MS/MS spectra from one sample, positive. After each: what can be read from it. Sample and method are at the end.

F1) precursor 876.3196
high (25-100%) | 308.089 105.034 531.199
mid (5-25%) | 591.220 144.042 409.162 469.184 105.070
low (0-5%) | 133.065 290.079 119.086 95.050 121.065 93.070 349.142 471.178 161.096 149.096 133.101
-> [M+Na]+ of C47H51NO14; best candidate, uncertain: Paclitaxel, CC(=O)OC1C(=O)C2(C)C(O)CC3OCC3(OC(C)=O)C2C(OC(=O)c2ccccc2)C2(O)CC(OC(=O)C(O)C(NC(=O)c3ccccc3)c3ccccc3)C(C)=C1C2(C)C. Class: Prenol lipids. Observed at 565 s.
Annotated peaks: 591.220 C31H36NaO10+; 531.199 C29H32NaO8+; 469.184 C24H30NaO8+; 409.162 C22H26NaO6+; 308.089 C16H15NNaO4+; 290.079 C16H13NNaO3+; 144.042 C7H7NNaO+; 133.065 C9H9O+; 119.086 C9H11+; 105.070 C8H9+; 105.034 C7H5O+; 95.050 C6H7O+
Candidates for C47H51NO14 [M+Na]+, with the chance of each: 0.56 Paclitaxel, CC(=O)OC1C(=O)C2(C)C(O)CC3OCC3(OC(C)=O)C2C(OC(=O)c2ccccc2)C2(O)CC(OC(=O)C(O)C(NC(=O)c3ccccc3)c3ccccc3)C(C)=C1C2(C)C; 0.05 CC(=O)OC1C(=O)C2(C)C(O)CC3OCC3(OC(=O)c3ccccc3)C2C(OC(C)=O)C2(O)CC(OC(=O)C(O)C(NC(=O)c3ccccc3)c3ccccc3)C(C)=C1C2(C)C; 0.04 CC(=O)OC1C(=O)C2(C)C(O)CC(OC(C)=O)C3(CO3)C2C(OC(=O)c2ccccc2)C2(O)CC(OC(=O)C(O)C(NC(=O)c3ccccc3)c3ccccc3)C(C)=C1C2(C)C; 0.35 something else

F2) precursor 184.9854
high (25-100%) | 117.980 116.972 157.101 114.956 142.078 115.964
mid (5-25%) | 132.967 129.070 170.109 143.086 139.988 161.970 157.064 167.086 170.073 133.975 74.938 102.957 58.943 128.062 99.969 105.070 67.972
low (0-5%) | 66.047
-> Reads as inorganic or metal-containing ion. Observed at 565 s.

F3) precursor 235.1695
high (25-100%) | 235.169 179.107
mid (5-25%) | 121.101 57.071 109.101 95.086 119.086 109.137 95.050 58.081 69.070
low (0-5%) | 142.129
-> [M+H]+ of C15H22O2; a weak lead is 3,5-Ditert-butyl-4-hydroxybenzaldehyde, CC(C)(C)c1cc(C=O)cc(C(C)(C)C)c1O or something close to it. Observed at 572 s.
Annotated peaks: 235.169 C15H23O2+ precursor; 179.107 C11H15O2+ (C4H8 lost); 121.101 C9H13+; 119.086 C9H11+; 109.101 C8H13+; 95.086 C7H11+; 95.050 C6H7O+; 69.070 C5H9+; 57.071 C4H9+
Candidates for C15H22O2 [M+H]+, with the chance of each: 0.41 3,5-Ditert-butyl-4-hydroxybenzaldehyde, CC(C)(C)c1cc(C=O)cc(C(C)(C)C)c1O; 0.06 3,5-Di-tert-butylsalicylaldehyde, CC(C)(C)c1cc(C=O)c(O)c(C(C)(C)C)c1; 0.53 something else

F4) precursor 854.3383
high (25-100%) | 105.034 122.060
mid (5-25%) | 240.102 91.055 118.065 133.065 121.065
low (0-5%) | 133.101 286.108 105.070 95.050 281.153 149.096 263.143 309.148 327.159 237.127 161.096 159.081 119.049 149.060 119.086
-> [M+H]+ of C47H51NO14; best candidate, uncertain: Paclitaxel, CC(=O)OC1C(=O)C2(C)C(O)CC3OCC3(OC(C)=O)C2C(OC(=O)c2ccccc2)C2(O)CC(OC(=O)C(O)C(NC(=O)c3ccccc3)c3ccccc3)C(C)=C1C2(C)C. Observed at 565 s.
Annotated peaks: 286.108 C16H16NO4+; 240.102 C15H14NO2+; 133.101 C10H13+; 133.065 C9H9O+; 122.060 C7H8NO+; 121.065 C8H9O+; 118.065 C8H8N+; 105.070 C8H9+; 105.034 C7H5O+; 91.055 C7H7+
Candidates for C47H51NO14 [M+H]+, with the chance of each: 0.53 Paclitaxel, CC(=O)OC1C(=O)C2(C)C(O)CC3OCC3(OC(C)=O)C2C(OC(=O)c2ccccc2)C2(O)CC(OC(=O)C(O)C(NC(=O)c3ccccc3)c3ccccc3)C(C)=C1C2(C)C; 0.05 CC(=O)OC1C(=O)C2(C)C(O)CC3OCC3(OC(=O)c3ccccc3)C2C(OC(C)=O)C2(O)CC(OC(=O)C(O)C(NC(=O)c3ccccc3)c3ccccc3)C(C)=C1C2(C)C; 0.42 something else

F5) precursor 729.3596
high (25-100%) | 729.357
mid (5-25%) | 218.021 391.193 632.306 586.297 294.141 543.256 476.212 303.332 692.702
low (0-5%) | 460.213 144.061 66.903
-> C37H50N6NaO8+; most likely C37H50N6O8 as [M+Na]+. No structure assigned. Observed at 569 s.
Annotated peaks: 729.357 C37H50N6NaO8+ precursor; 632.306 C32H43N5NaO7+ (C5H7NO lost); 586.297 C28H43N4NaO8+•; 476.212 C20H31N5NaO7+; 460.213 C28H30NO5+; 294.141 C9H20N5O6+
Candidates for C37H50N6O8 [M+Na]+, with the chance of each: 0.14 CCCC=CC=CC(=O)NC(Cc1ccccc1)C(=O)NC1COC(=O)C2CCCN2C(=O)C(C)NC(=O)C(C)N(C)C(=O)C2CCCN2C1=O (in silico); 0.86 something else

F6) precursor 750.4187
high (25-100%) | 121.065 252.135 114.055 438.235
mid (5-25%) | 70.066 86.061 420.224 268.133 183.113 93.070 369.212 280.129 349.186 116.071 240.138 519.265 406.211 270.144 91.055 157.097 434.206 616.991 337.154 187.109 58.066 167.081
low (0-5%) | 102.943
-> Best ion formula, uncertain: C39H56N7O8+. Observed at 562 s.
Annotated peaks: 438.235 C20H32N5O6+; 420.224 C20H30N5O5+; 369.212 C15H27N7O4+•; 349.186 C16H29O8+; 280.129 C13H18N3O4+; 270.144 C12H20N3O4+; 268.133 C17H18NO2+; 252.135 C12H18N3O3+; 240.138 C16H18NO+; 187.109 C8H15N2O3+; 183.113 C9H15N2O2+; 167.081 C8H11N2O2+; 157.097 C7H13N2O2+; 121.065 C8H9O+; 116.071 C5H10NO2+; 114.055 C5H8NO2+; 93.070 C7H9+; 91.055 C7H7+; 86.061 C4H8NO+; 70.066 C4H8N+; 58.066 C3H8N+

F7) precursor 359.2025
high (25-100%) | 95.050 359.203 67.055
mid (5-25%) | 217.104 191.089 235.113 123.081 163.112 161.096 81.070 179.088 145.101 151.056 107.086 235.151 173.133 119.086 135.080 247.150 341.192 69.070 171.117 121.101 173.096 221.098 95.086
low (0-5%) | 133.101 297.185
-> Fragments with one fitting formula: 173.133 C13H17+, 171.117 C13H15+, 163.112 C11H15O+, 145.101 C11H13+, 135.080 C9H11O+, 123.081 C8H11O+, 121.101 C9H13+, 119.086 C9H11+, 107.086 C8H11+, 95.086 C7H11+, 95.050 C6H7O+, 81.070 C6H9+. No formula scored well. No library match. Observed at 558 s.

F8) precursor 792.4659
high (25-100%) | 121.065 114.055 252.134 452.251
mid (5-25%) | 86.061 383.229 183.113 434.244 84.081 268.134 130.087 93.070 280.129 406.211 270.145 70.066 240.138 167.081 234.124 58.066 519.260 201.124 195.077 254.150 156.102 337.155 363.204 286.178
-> Fragments with one fitting formula: 167.081 C8H11N2O2+, 156.102 C8H14NO2+, 130.087 C6H12NO2+, 121.065 C8H9O+, 114.055 C5H8NO2+, 93.070 C7H9+, 86.061 C4H8NO+. No formula scored well. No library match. Observed at 567 s.

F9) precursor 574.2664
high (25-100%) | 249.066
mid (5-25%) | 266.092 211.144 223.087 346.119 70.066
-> Best ion formula, uncertain: C31H36N5O6+. Observed at 563 s.
Annotated peaks: 346.119 C20H16N3O3+; 266.092 C15H12N3O2+; 249.066 C15H9N2O2+; 223.087 C14H11N2O+; 211.144 C11H19N2O2+; 70.066 C4H8N+

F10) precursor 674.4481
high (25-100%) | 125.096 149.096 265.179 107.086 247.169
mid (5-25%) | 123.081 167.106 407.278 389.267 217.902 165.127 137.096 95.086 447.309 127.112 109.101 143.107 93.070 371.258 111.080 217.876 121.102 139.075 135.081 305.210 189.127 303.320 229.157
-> [M+NH4]+ of C35H60O11; a weak lead is Monensin B, COC(C(C)C(=O)O)C(C)C1OC2(CCC(C)(C3CCC(C)(C4OC(C5OC(O)(CO)C(C)CC5C)CC4C)O3)O2)CC(O)C1C or something close to it. Class: Fatty Acyls. Observed at 581 s.
Annotated peaks: 247.169 C16H23O2+; 189.127 C13H17O+; 167.106 C10H15O2+; 165.127 C11H17O+; 149.096 C10H13O+; 143.107 C8H15O2+; 139.075 C8H11O2+; 137.096 C9H13O+; 135.081 C9H11O+; 127.112 C8H15O+; 125.096 C8H13O+; 123.081 C8H11O+; 121.102 C9H13+; 111.080 C7H11O+; 109.101 C8H13+; 107.086 C8H11+; 95.086 C7H11+; 93.070 C7H9+
Candidates for C35H60O11 [M+NH4]+, with the chance of each: 0.24 Monensin B, COC(C(C)C(=O)O)C(C)C1OC2(CCC(C)(C3CCC(C)(C4OC(C5OC(O)(CO)C(C)CC5C)CC4C)O3)O2)CC(O)C1C; 0.05 CCC1(C2OC(C3OC(O)(CO)C(C)CC3C)CC2C)CCC(C2(C)CCC3(CC(O)C(C)C(C(C)C(O)C(C)C(=O)O)O3)O2)O1; 0.71 something else

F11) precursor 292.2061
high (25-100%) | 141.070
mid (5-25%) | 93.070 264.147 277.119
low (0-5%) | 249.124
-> Composition C21H26N+; not identified further. A better scan would help confirm this. Observed at 564 s.
Annotated peaks: 141.070 C11H9+; 93.070 C7H9+

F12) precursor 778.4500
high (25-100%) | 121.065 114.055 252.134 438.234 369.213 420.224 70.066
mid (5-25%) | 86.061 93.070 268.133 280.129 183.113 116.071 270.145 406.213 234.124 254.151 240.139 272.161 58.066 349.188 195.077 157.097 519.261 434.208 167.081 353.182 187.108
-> Fragments with one fitting formula: 121.065 C8H9O+, 116.071 C5H10NO2+, 114.055 C5H8NO2+, 93.070 C7H9+, 86.061 C4H8NO+. No formula scored well. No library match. Observed at 562 s.

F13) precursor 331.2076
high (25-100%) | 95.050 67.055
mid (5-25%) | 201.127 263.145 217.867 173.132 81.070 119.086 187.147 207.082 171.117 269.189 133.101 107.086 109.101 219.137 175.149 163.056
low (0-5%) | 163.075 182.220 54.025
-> Best ion formula, uncertain: C13H27N6O4+. The call may need more than this one scan. Observed at 558 s.
Annotated peaks: 201.127 C12H15N3+•; 119.086 C9H11+; 109.101 C8H13+; 107.086 C8H11+; 95.050 C6H7O+; 81.070 C6H9+; 67.055 C5H7+

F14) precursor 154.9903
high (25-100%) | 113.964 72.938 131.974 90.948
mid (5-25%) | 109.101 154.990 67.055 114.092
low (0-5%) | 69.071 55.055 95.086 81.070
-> Reads as inorganic or metal-containing ion. Observed at 584 s.

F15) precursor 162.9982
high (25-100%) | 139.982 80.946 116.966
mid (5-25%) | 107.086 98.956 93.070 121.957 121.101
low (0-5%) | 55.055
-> Reads as inorganic or metal-containing ion. A better scan would help confirm this. Observed at 560 s.

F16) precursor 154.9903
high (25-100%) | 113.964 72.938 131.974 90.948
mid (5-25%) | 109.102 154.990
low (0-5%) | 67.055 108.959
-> Reads as inorganic or metal-containing ion. Observed at 559 s.

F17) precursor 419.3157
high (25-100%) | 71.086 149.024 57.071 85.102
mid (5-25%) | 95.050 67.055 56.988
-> C26H43O4+; most likely C26H42O4 as [M+H]+. No structure assigned. Class: Benzene and substituted derivatives. Observed at 582 s.
Annotated peaks: 149.024 C8H5O3+; 95.050 C6H7O+; 85.102 C6H13+; 71.086 C5H11+; 67.055 C5H7+; 57.071 C4H9+
Candidates for C26H42O4 [M+H]+, with the chance of each: 0.30 Diisononyl phthalate, CC(C)CCCCCCOC(=O)c1ccccc1C(=O)OCCCCCCC(C)C; 0.05 Bis(3,5,5-trimethylhexyl) phthalate, CC(CCOC(=O)c1ccccc1C(=O)OCCC(C)CC(C)(C)C)CC(C)(C)C; 0.03 bis(2,4-dimethylheptyl) benzene-1,2-dicarboxylate, CCCC(C)CC(C)COC(=O)c1ccccc1C(=O)OCC(C)CC(C)CCC; 0.62 something else

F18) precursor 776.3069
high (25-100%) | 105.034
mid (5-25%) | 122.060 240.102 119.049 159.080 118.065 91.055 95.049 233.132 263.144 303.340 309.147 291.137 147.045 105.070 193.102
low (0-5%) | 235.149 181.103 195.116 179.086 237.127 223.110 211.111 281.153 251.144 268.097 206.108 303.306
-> Best ion formula, uncertain: C45H46NO11+. Observed at 566 s.
Annotated peaks: 263.144 C19H19O+; 240.102 C15H14NO2+; 237.127 C17H17O+; 235.149 C18H19+; 233.132 C18H17+; 211.111 C15H15O+; 193.102 C15H13+; 179.086 C14H11+; 159.080 C11H11O+; 147.045 C9H7O2+; 122.060 C7H8NO+; 119.049 C8H7O+; 118.065 C8H8N+; 105.070 C8H9+; 105.034 C7H5O+; 95.049 C6H7O+; 91.055 C7H7+
Candidates, with the chance of each: 0.14 CC(=O)OC1C2=C(C)C(OC(=O)C(O)C(NC(=O)c3ccccc3)c3ccccc3)CC(O)(C(OC(=O)c3ccccc3)c3ccccc3C1OC(C)=O)C2(C)C as [M+H]+; 0.07 C=C1C2=CC(=O)C3(C)C(O)CC4OCC4(OC(C)=O)C3C(OC(=O)c3ccccc3)C(O)(CC1OC(=O)C(O)C(NC(=O)c1ccccc1)c1ccccc1)C2(C)C as [M+H-H2O]+; 0.79 something else

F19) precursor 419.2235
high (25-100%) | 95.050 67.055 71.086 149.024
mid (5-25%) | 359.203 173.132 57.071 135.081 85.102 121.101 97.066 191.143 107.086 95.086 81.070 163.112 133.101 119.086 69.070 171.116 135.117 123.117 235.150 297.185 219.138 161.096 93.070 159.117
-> Precursor loses C2H4O2 to 359.203. Fragments with one fitting formula: 173.132 C13H17+, 163.112 C11H15O+, 161.096 C11H13O+, 159.117 C12H15+, 135.117 C10H15+, 135.081 C9H11O+, 133.101 C10H13+, 123.117 C9H15+, 121.101 C9H13+, 119.086 C9H11+, 95.050 C6H7O+, 93.070 C7H9+, 85.102 C6H13+, 81.070 C6H9+, 69.070 C5H9+. No formula scored well. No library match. Observed at 558 s.

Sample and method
Mass spectrometer: Q Exactive HF
Preparation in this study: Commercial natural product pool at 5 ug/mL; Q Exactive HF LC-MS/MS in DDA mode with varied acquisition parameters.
This injection: material: commercial natural products pool; dose: 5 ug/mL; method: DDA, monoisotopic selection on
Dataset: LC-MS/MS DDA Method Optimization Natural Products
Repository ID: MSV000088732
